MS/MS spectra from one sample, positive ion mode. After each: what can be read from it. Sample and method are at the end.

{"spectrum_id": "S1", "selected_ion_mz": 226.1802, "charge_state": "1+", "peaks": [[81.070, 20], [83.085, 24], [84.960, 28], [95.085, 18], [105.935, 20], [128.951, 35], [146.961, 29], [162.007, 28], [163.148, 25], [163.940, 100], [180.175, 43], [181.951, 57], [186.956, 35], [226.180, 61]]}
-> Composition C13H24NO2+; not identified further. This scan alone may not settle the call. Some main peaks are unassigned, so the spectrum may be mixed. Eluted at 3.6 min.

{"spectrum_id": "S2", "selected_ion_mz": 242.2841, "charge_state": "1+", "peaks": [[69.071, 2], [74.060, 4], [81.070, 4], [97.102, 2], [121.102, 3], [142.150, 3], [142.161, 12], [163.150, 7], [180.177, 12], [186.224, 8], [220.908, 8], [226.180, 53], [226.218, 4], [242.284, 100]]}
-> Composition C16H36N+; not identified further. This scan alone may not settle the call. Eluted at 3.7 min.

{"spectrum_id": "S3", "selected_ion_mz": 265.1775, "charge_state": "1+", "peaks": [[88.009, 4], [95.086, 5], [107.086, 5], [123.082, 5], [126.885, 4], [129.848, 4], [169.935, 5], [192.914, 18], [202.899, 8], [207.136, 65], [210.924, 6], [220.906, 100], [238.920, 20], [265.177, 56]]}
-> Best ion formula, uncertain: C14H26NaO3+. Some main peaks are unassigned, so the spectrum may be mixed. Eluted at 3.6 min.

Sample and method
Acquired on: Q Exactive
Run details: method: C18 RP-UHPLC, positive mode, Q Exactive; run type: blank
Title: ONR HumanStudy
